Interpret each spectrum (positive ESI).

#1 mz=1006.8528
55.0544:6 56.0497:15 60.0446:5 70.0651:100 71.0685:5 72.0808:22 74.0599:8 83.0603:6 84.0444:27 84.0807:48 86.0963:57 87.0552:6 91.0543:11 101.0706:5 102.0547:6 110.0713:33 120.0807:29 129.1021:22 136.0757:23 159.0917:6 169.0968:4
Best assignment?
Low-mass fragments fit 159.0917 C10H11N2+, 136.0757 C8H10NO+, 129.1021 C6H13N2O+, 120.0807 C8H10N+, 110.0713 C5H8N3+, 102.0547 C4H8NO2+, 91.0543 C7H7+, 87.0552 C3H7N2O+, 86.0963 C5H12N+, 84.0807 C5H10N+, 84.0444 C4H6NO+, 83.0603 C4H7N2+, 74.0599 C3H8NO+, 72.0808 C4H10N+, 70.0651 C4H8N+, 56.0497 C3H6N+, 55.0544 C4H7+. tR 297 s.

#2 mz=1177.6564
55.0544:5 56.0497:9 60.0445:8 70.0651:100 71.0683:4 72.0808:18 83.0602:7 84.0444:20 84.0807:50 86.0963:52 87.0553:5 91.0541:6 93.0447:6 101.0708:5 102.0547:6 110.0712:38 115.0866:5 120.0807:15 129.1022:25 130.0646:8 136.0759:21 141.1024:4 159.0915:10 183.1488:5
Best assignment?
Low-mass fragments fit 159.0915 C10H11N2+, 136.0759 C8H10NO+, 130.0646 C9H8N+, 129.1022 C6H13N2O+, 120.0807 C8H10N+, 110.0712 C5H8N3+, 102.0547 C4H8NO2+, 93.0447 C5H5N2+, 91.0541 C7H7+, 87.0553 C3H7N2O+, 86.0963 C5H12N+, 84.0807 C5H10N+, 84.0444 C4H6NO+, 83.0602 C4H7N2+, 72.0808 C4H10N+, 70.0651 C4H8N+, 60.0445 C2H6NO+, 56.0497 C3H6N+, 55.0544 C4H7+. tR 297 s.

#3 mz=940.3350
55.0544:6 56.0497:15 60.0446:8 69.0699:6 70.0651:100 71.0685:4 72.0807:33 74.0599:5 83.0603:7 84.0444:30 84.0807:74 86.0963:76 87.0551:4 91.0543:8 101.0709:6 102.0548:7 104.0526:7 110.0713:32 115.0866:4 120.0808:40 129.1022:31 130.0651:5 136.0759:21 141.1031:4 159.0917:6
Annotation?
Low-mass fragments fit 159.0917 C10H11N2+, 136.0759 C8H10NO+, 129.1022 C6H13N2O+, 120.0808 C8H10N+, 110.0713 C5H8N3+, 102.0548 C4H8NO2+, 101.0709 C4H9N2O+, 91.0543 C7H7+, 86.0963 C5H12N+, 84.0807 C5H10N+, 84.0444 C4H6NO+, 83.0603 C4H7N2+, 72.0807 C4H10N+, 70.0651 C4H8N+, 69.0699 C5H9+, 60.0446 C2H6NO+, 56.0497 C3H6N+, 55.0544 C4H7+. tR 297 s.

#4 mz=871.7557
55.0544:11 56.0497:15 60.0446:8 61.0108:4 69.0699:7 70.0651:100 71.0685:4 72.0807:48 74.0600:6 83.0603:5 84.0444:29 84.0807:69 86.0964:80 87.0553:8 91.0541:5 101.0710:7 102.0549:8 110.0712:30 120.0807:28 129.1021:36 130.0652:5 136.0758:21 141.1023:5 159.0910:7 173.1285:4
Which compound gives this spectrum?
Low-mass fragments fit 159.0910 C10H11N2+, 141.1023 C7H13N2O+, 136.0758 C8H10NO+, 130.0652 C9H8N+, 129.1021 C6H13N2O+, 120.0807 C8H10N+, 110.0712 C5H8N3+, 102.0549 C4H8NO2+, 101.0710 C4H9N2O+, 87.0553 C3H7N2O+, 86.0964 C5H12N+, 84.0807 C5H10N+, 84.0444 C4H6NO+, 74.0600 C3H8NO+, 72.0807 C4H10N+, 70.0651 C4H8N+, 69.0699 C5H9+, 60.0446 C2H6NO+, 56.0497 C3H6N+, 55.0544 C4H7+. tR 297 s.

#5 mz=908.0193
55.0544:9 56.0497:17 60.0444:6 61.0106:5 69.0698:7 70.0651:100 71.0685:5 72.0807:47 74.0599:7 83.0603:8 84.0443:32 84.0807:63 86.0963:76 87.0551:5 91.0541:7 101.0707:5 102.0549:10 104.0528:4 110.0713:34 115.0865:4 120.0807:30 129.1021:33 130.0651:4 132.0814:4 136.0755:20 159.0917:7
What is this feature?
Low-mass fragments fit 159.0917 C10H11N2+, 136.0755 C8H10NO+, 129.1021 C6H13N2O+, 120.0807 C8H10N+, 110.0713 C5H8N3+, 102.0549 C4H8NO2+, 101.0707 C4H9N2O+, 91.0541 C7H7+, 87.0551 C3H7N2O+, 86.0963 C5H12N+, 84.0807 C5H10N+, 84.0443 C4H6NO+, 83.0603 C4H7N2+, 74.0599 C3H8NO+, 72.0807 C4H10N+, 70.0651 C4H8N+, 69.0698 C5H9+, 60.0444 C2H6NO+, 56.0497 C3H6N+, 55.0544 C4H7+. tR 297 s.

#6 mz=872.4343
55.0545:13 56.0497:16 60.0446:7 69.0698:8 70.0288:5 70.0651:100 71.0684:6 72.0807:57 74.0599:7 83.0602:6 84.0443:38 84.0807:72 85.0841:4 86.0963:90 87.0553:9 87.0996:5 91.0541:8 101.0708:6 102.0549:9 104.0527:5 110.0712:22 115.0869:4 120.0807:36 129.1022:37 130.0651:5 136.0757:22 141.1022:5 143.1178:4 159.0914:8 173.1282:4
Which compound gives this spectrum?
Low-mass fragments fit 159.0914 C10H11N2+, 136.0757 C8H10NO+, 129.1022 C6H13N2O+, 120.0807 C8H10N+, 110.0712 C5H8N3+, 102.0549 C4H8NO2+, 101.0708 C4H9N2O+, 91.0541 C7H7+, 87.0553 C3H7N2O+, 86.0963 C5H12N+, 84.0807 C5H10N+, 84.0443 C4H6NO+, 83.0602 C4H7N2+, 74.0599 C3H8NO+, 72.0807 C4H10N+, 70.0651 C4H8N+, 69.0698 C5H9+, 60.0446 C2H6NO+, 56.0497 C3H6N+, 55.0545 C4H7+. tR 298 s.

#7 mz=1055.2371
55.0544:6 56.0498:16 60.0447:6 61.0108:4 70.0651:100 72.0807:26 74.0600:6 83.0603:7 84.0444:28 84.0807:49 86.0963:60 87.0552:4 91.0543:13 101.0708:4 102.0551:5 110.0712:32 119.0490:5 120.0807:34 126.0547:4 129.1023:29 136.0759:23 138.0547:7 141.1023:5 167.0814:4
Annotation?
Low-mass fragments fit 141.1023 C7H13N2O+, 138.0547 C7H8NO2+, 136.0759 C8H10NO+, 129.1023 C6H13N2O+, 120.0807 C8H10N+, 110.0712 C5H8N3+, 102.0551 C4H8NO2+, 91.0543 C7H7+, 86.0963 C5H12N+, 84.0807 C5H10N+, 84.0444 C4H6NO+, 83.0603 C4H7N2+, 74.0600 C3H8NO+, 72.0807 C4H10N+, 70.0651 C4H8N+, 60.0447 C2H6NO+, 56.0498 C3H6N+, 55.0544 C4H7+. tR 298 s.

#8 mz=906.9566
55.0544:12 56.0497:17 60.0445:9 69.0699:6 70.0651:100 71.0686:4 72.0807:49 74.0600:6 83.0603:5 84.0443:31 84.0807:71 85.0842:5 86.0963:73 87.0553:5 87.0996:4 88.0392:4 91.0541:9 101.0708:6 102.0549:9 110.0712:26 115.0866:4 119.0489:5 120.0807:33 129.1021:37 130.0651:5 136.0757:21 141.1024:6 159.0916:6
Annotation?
Low-mass fragments fit 159.0916 C10H11N2+, 141.1024 C7H13N2O+, 136.0757 C8H10NO+, 129.1021 C6H13N2O+, 120.0807 C8H10N+, 110.0712 C5H8N3+, 102.0549 C4H8NO2+, 101.0708 C4H9N2O+, 91.0541 C7H7+, 87.0553 C3H7N2O+, 86.0963 C5H12N+, 84.0807 C5H10N+, 84.0443 C4H6NO+, 74.0600 C3H8NO+, 72.0807 C4H10N+, 70.0651 C4H8N+, 69.0699 C5H9+, 60.0445 C2H6NO+, 56.0497 C3H6N+, 55.0544 C4H7+. tR 298 s.

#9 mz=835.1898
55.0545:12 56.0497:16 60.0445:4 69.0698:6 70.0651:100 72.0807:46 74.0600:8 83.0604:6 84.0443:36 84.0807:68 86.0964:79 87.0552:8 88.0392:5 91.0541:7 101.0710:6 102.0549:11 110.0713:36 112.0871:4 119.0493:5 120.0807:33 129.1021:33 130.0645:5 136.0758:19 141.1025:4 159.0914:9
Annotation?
Low-mass fragments fit 159.0914 C10H11N2+, 136.0758 C8H10NO+, 129.1021 C6H13N2O+, 120.0807 C8H10N+, 110.0713 C5H8N3+, 102.0549 C4H8NO2+, 101.0710 C4H9N2O+, 91.0541 C7H7+, 87.0552 C3H7N2O+, 86.0964 C5H12N+, 84.0807 C5H10N+, 84.0443 C4H6NO+, 83.0604 C4H7N2+, 74.0600 C3H8NO+, 72.0807 C4H10N+, 70.0651 C4H8N+, 69.0698 C5H9+, 56.0497 C3H6N+, 55.0545 C4H7+. tR 299 s.

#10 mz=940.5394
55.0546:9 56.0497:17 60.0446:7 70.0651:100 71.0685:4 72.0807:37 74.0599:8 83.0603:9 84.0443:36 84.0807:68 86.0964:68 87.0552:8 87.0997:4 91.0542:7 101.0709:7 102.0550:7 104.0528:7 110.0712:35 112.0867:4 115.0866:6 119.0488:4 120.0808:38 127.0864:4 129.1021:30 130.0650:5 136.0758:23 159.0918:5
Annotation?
Low-mass fragments fit 159.0918 C10H11N2+, 136.0758 C8H10NO+, 129.1021 C6H13N2O+, 120.0808 C8H10N+, 115.0866 C5H11N2O+, 110.0712 C5H8N3+, 102.0550 C4H8NO2+, 101.0709 C4H9N2O+, 91.0542 C7H7+, 87.0552 C3H7N2O+, 86.0964 C5H12N+, 84.0807 C5H10N+, 84.0443 C4H6NO+, 83.0603 C4H7N2+, 74.0599 C3H8NO+, 72.0807 C4H10N+, 70.0651 C4H8N+, 60.0446 C2H6NO+, 56.0497 C3H6N+, 55.0546 C4H7+. tR 299 s.

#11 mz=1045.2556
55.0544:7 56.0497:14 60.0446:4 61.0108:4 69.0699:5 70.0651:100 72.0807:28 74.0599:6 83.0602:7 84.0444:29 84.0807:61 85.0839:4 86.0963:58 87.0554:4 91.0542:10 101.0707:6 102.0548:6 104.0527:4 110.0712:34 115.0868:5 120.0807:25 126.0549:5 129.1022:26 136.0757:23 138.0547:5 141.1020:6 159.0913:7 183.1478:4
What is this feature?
Low-mass fragments fit 159.0913 C10H11N2+, 141.1020 C7H13N2O+, 138.0547 C7H8NO2+, 136.0757 C8H10NO+, 129.1022 C6H13N2O+, 126.0549 C6H8NO2+, 120.0807 C8H10N+, 110.0712 C5H8N3+, 102.0548 C4H8NO2+, 101.0707 C4H9N2O+, 91.0542 C7H7+, 86.0963 C5H12N+, 84.0807 C5H10N+, 84.0444 C4H6NO+, 83.0602 C4H7N2+, 74.0599 C3H8NO+, 72.0807 C4H10N+, 70.0651 C4H8N+, 56.0497 C3H6N+, 55.0544 C4H7+. tR 299 s.

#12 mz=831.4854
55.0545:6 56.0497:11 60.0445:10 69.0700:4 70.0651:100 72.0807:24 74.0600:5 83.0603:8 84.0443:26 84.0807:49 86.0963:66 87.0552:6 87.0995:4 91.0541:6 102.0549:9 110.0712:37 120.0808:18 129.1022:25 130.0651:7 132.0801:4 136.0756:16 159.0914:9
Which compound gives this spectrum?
Low-mass fragments fit 159.0914 C10H11N2+, 136.0756 C8H10NO+, 130.0651 C9H8N+, 129.1022 C6H13N2O+, 120.0808 C8H10N+, 110.0712 C5H8N3+, 102.0549 C4H8NO2+, 91.0541 C7H7+, 87.0552 C3H7N2O+, 86.0963 C5H12N+, 84.0807 C5H10N+, 84.0443 C4H6NO+, 83.0603 C4H7N2+, 74.0600 C3H8NO+, 72.0807 C4H10N+, 70.0651 C4H8N+, 60.0445 C2H6NO+, 56.0497 C3H6N+, 55.0545 C4H7+. tR 299 s.

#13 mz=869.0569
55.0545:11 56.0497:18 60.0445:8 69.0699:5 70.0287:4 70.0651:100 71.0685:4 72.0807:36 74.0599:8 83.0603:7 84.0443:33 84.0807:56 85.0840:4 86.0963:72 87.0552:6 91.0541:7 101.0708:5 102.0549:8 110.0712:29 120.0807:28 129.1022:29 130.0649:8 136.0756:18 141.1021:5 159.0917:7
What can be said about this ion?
Low-mass fragments fit 159.0917 C10H11N2+, 136.0756 C8H10NO+, 130.0649 C9H8N+, 129.1022 C6H13N2O+, 120.0807 C8H10N+, 110.0712 C5H8N3+, 102.0549 C4H8NO2+, 91.0541 C7H7+, 87.0552 C3H7N2O+, 86.0963 C5H12N+, 84.0807 C5H10N+, 84.0443 C4H6NO+, 83.0603 C4H7N2+, 74.0599 C3H8NO+, 72.0807 C4H10N+, 70.0651 C4H8N+, 60.0445 C2H6NO+, 56.0497 C3H6N+, 55.0545 C4H7+. tR 300 s.

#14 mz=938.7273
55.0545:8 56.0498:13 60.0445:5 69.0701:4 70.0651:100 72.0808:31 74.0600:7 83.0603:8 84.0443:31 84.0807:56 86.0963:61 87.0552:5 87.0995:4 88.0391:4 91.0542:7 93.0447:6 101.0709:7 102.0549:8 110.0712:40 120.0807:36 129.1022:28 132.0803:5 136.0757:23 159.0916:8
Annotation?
Low-mass fragments fit 159.0916 C10H11N2+, 136.0757 C8H10NO+, 132.0803 C9H10N+, 129.1022 C6H13N2O+, 120.0807 C8H10N+, 110.0712 C5H8N3+, 102.0549 C4H8NO2+, 101.0709 C4H9N2O+, 93.0447 C5H5N2+, 91.0542 C7H7+, 87.0552 C3H7N2O+, 86.0963 C5H12N+, 84.0807 C5H10N+, 84.0443 C4H6NO+, 83.0603 C4H7N2+, 74.0600 C3H8NO+, 72.0808 C4H10N+, 70.0651 C4H8N+, 56.0498 C3H6N+, 55.0545 C4H7+. tR 300 s.

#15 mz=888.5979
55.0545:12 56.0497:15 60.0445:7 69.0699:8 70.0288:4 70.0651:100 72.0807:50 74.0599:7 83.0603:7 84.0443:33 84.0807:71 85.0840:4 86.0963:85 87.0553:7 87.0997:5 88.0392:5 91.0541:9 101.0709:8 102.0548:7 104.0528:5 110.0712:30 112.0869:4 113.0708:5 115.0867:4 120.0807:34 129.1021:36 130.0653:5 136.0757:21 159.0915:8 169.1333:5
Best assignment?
Low-mass fragments fit 169.1333 C9H17N2O+, 159.0915 C10H11N2+, 136.0757 C8H10NO+, 129.1021 C6H13N2O+, 120.0807 C8H10N+, 110.0712 C5H8N3+, 102.0548 C4H8NO2+, 101.0709 C4H9N2O+, 91.0541 C7H7+, 87.0553 C3H7N2O+, 86.0963 C5H12N+, 84.0807 C5H10N+, 84.0443 C4H6NO+, 83.0603 C4H7N2+, 74.0599 C3H8NO+, 72.0807 C4H10N+, 70.0651 C4H8N+, 69.0699 C5H9+, 60.0445 C2H6NO+, 56.0497 C3H6N+, 55.0545 C4H7+. tR 301 s.

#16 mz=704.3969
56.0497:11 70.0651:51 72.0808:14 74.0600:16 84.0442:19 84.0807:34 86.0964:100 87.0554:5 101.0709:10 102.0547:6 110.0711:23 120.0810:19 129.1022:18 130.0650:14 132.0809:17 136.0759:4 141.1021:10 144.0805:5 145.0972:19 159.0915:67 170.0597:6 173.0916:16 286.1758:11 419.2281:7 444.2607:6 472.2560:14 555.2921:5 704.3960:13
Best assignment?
Low-mass fragments fit 173.0916 C7H13N2O3+, 159.0915 C10H11N2+, 145.0972 C6H13N2O2+, 141.1021 C7H13N2O+, 132.0809 C9H10N+, 130.0650 C9H8N+, 129.1022 C6H13N2O+, 120.0810 C8H10N+, 110.0711 C5H8N3+, 102.0547 C4H8NO2+, 101.0709 C4H9N2O+, 86.0964 C5H12N+, 84.0807 C5H10N+, 84.0442 C4H6NO+, 74.0600 C3H8NO+, 72.0808 C4H10N+, 70.0651 C4H8N+, 56.0497 C3H6N+. tR 301 s.

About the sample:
Organism: Mus musculus
Mass spectrometer: Q Exactive
Data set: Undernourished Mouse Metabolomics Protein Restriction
